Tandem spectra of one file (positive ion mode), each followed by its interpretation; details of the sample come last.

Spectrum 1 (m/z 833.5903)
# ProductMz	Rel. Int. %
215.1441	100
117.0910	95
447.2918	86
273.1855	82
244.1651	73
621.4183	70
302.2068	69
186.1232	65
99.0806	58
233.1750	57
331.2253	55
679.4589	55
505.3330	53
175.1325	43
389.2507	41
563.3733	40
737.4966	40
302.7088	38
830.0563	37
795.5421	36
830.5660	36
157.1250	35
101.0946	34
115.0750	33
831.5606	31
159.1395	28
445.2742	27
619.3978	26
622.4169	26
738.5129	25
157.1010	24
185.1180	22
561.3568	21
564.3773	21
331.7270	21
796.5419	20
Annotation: Small ions: 157.1010 C12H13+, 117.0910 C6H13O2+, 99.0806 C6H11O+. Observed at 8.6 min.

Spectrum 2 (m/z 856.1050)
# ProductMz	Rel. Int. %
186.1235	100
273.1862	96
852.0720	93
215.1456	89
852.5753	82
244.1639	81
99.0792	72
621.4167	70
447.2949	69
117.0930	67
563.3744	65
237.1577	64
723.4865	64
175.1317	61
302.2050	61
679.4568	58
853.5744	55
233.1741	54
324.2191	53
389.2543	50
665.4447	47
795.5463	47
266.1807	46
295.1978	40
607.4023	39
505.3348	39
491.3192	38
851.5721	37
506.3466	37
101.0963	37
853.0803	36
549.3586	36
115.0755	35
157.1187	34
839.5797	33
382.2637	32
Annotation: Small ions: 115.0755 C6H11O2+, 101.0963 C6H13O+. Observed at 8.5 min.

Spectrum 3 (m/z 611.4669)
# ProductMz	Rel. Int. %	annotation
423.3615	100	C30H47O+ (loss of C9H16O4)
424.3664	34
425.3699	7
609.3970	6
117.0894	4
99.0810	4	C6H11O+
215.1454	4
405.3518	4
609.7421	3
259.2008	3
115.0754	3
389.2505	3
205.1971	3
108.0886	3
233.1781	3
189.1633	2
81.0298	2
137.1060	2
103.0749	2
285.2216	2
Annotation: Ion formula probably C39H63O5+. This scan alone may not settle the call. Observed at 8.5 min.

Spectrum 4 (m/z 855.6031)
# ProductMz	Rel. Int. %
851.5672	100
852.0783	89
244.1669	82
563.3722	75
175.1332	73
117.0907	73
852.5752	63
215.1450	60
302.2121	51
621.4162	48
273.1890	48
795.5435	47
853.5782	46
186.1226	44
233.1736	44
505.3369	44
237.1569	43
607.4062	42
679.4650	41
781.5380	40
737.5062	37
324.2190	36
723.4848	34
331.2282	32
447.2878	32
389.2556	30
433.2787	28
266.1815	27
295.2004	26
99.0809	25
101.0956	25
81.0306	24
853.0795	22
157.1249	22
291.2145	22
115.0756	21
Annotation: Small ions: 115.0756 C6H11O2+, 99.0809 C6H11O+. Observed at 8.6 min.

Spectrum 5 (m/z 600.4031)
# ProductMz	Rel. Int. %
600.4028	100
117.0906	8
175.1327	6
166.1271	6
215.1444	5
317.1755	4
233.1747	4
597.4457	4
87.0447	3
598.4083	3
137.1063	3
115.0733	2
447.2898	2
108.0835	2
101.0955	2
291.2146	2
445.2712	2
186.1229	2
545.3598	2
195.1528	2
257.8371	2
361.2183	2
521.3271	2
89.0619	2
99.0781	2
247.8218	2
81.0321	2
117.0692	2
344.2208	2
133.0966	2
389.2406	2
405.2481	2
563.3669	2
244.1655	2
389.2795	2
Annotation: Small ions: 133.0966 C5H13N2O2+, 117.0692 C9H9+, 87.0447 C4H7O2+. Observed at 8.6 min.

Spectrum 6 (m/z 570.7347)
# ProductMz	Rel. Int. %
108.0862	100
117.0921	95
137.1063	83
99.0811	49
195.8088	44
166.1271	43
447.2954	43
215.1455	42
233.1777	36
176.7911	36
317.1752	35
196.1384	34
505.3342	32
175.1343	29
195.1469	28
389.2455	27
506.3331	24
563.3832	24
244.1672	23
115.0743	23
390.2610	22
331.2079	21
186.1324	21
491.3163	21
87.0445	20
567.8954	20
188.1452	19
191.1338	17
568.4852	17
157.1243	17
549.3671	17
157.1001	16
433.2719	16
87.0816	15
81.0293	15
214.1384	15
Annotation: Small ions: 99.0811 C6H11O+, 87.0445 C4H7O2+. Observed at 8.6 min.

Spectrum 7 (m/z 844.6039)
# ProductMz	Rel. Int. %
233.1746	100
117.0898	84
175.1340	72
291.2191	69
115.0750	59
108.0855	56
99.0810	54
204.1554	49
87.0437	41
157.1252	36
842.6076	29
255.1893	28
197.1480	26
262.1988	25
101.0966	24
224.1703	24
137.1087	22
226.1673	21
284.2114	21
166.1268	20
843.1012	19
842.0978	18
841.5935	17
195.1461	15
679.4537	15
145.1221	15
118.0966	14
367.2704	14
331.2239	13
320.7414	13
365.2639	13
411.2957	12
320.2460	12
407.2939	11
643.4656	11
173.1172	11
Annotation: Small ions: 173.1172 C9H17O3+, 145.1221 C8H17O2+, 101.0966 C6H13O+, 99.0810 C6H11O+, 87.0437 C4H7O2+. Observed at 8.6 min.

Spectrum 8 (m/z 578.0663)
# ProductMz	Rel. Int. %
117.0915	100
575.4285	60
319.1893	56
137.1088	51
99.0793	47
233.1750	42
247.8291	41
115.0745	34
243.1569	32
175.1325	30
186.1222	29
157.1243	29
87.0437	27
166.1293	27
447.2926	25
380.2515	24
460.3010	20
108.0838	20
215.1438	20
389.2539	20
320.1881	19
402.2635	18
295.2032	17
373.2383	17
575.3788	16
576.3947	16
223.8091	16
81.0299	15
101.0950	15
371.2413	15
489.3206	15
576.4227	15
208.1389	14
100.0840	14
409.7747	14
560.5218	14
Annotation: Small ions: 117.0915 C6H13O2+, 87.0437 C4H7O2+. Observed at 8.6 min.
